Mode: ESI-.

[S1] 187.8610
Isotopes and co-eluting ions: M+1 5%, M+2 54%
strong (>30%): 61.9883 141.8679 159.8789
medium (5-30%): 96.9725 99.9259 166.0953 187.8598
Likely inorganic or metal-containing ion. Retention time: 721 s. CE 57.

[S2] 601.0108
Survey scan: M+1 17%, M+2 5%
strong (>30%): 78.9590 [O3P-] 424.9767 [C9H12N2NaO12P2-]
medium (5-30%): 96.9694 [H2O4P-] 211.0009
weak (<5%): 163.0909 180.8832 198.9029 312.9481 402.9917
Likely Uridine 5'-diphosphoglucuronic acid, O=C(O)C1OC(OP(=O)(O)OP(=O)(O)OCC2OC(n3ccc(=O)[nH]c3=O)C(O)C2O)C(O)C(O)C1O or a close isomer (C15H22N2O18P2, [M+Na-2H]-). Another ion of the same compound would help confirm this. Retention time: 617 s. CE 57.

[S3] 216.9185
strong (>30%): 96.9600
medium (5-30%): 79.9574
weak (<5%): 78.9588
Likely inorganic or metal-containing ion. The spectrum may be mixed. Retention time: 602 s. CE 57.

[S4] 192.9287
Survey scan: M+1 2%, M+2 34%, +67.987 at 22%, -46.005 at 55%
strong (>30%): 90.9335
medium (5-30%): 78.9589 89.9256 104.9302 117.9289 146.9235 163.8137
Likely inorganic or metal-containing ion. Retention time: 588 s. CE 57.

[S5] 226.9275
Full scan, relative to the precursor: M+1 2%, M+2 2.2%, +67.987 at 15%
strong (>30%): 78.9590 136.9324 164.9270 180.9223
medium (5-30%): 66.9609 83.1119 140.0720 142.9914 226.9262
Likely inorganic or metal-containing ion. Retention time: 633 s. CE 57.

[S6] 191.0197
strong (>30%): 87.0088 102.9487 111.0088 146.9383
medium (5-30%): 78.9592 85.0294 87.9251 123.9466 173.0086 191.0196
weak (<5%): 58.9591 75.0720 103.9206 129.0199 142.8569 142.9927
Composition C6H7O7-; not identified further. Much of the strong signal is not assigned to this ion. The spectrum may be mixed. Retention time: 549 s. CE 57.

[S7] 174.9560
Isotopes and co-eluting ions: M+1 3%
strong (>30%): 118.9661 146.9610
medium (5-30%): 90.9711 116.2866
Likely calcium adduct ion: CaC3H3O6-. Retention time: 720 s. CE 57.

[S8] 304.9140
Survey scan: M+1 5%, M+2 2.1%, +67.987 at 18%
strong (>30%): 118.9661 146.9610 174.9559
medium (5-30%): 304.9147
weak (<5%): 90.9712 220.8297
Likely inorganic or metal-containing ion. Retention time: 632 s. CE 57.

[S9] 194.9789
strong (>30%): 96.9600 [HO4S- (C5H6S lost)]
medium (5-30%): 79.9573
Tentative composition C5H7O4S2-. The spectrum may be mixed. Retention time: 600 s. CE 57.

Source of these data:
MS platform: Thermo Q Exactive HF hybrid Orbitrap
This injection: run type: blank
Title: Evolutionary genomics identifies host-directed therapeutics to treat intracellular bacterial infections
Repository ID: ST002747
